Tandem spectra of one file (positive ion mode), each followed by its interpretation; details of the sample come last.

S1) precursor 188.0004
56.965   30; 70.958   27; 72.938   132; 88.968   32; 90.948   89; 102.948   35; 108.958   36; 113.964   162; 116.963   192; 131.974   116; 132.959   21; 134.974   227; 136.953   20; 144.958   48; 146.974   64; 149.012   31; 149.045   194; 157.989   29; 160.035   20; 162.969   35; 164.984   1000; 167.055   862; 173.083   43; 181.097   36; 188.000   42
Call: Likely inorganic or metal-containing ion. tR 0.3 min.

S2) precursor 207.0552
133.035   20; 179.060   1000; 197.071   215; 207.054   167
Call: Ion C13H7N2O+, likely [M+H]+ of C13H6N2O; structure open. tR 0.3 min.
Fragment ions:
207.054: C13H7N2O+ precursor
179.060: C12H7N2+
Candidates, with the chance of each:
phenazine-1-carboxylic acid, O=C(O)c1cccc2nc3ccccc3nc12 as [M+H-H2O]+ (0.16)
3-(diisocyanomethylidene)-2-methylideneinden-1-one, [C-]#[N+]C([N+]#[C-])=C1C(=C)C(=O)c2ccccc21 as [M+H]+ (0.05)
something else (0.79)

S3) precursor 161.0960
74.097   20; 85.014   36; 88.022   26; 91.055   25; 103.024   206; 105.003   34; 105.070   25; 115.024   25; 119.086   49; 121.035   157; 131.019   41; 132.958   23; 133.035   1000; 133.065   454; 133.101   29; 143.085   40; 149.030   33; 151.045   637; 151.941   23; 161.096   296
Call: The ion is C11H13O+. Much of the strong signal is not assigned to this ion. tR 0.2 min.

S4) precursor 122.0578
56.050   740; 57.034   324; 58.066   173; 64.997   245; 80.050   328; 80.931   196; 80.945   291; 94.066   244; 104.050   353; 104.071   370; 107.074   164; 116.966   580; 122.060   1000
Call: Low-mass fragments fit 80.050 C5H6N+, 57.034 C3H5O+. Formula: undetermined. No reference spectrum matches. tR 0.3 min.

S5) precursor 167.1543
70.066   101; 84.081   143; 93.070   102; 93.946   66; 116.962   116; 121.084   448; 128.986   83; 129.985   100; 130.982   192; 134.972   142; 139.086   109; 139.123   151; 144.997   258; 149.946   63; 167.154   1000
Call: Neutral losses: C2H4 to 139.123. Low-mass fragments fit 139.123 C8H15N2+, 93.070 C7H9+, 84.081 C5H10N+, 70.066 C4H8N+. Possible markers: 84.081 (lysine or pipecolate immonium), 70.066 (proline immonium). Formula: undetermined. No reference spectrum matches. tR 0.3 min.

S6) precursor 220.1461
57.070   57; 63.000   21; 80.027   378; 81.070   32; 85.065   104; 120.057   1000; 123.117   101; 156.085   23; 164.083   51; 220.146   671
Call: Ion C11H23ClNO+, likely [M+H]+ of C11H22ClNO; structure open. Class: Piperidines. tR 0.3 min.
Fragment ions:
220.146: C11H23ClNO+ precursor
164.083: C7H15ClNO+
123.117: C9H15+
120.057: C5H11ClN+
85.065: C5H9O+
80.027: C2H7ClN+
57.070: C4H9+
Candidates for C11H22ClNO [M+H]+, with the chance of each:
CC1(C)CC(O)CC(C)(C)N1CCCl (in silico) (0.18)
something else (0.82)

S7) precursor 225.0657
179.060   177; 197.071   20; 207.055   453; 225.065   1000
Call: [M+H]+ of C13H8N2O2, probably phenazine-1-carboxylic acid, O=C(O)c1cccc2nc3ccccc3nc12. Class: Diazanaphthalenes. tR 0.3 min.
Fragment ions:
225.065: C13H9N2O2+ precursor
207.055: C13H7N2O+
197.071: C12H9N2O+
179.060: C12H7N2+
Candidates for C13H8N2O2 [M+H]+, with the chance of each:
phenazine-1-carboxylic acid, O=C(O)c1cccc2nc3ccccc3nc12 (0.90)
something else (0.10)

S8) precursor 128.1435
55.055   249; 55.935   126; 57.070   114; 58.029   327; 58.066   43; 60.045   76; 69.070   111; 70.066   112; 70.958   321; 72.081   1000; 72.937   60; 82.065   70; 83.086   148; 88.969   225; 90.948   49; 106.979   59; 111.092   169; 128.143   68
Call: Tentative composition C8H18N+. This spectrum alone may not be enough to confirm it. tR 0.2 min.
Fragment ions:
128.143: C8H18N+ precursor
83.086: C6H11+
72.081: C4H10N+
70.066: C4H8N+
69.070: C5H9+
58.066: C3H8N+
57.070: C4H9+
55.055: C4H7+

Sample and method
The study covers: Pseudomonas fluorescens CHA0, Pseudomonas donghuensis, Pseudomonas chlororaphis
Acquired on: Q Exactive HF
Preparation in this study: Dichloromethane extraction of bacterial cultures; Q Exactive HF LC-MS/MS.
Run details: extract: dichloromethane
Project: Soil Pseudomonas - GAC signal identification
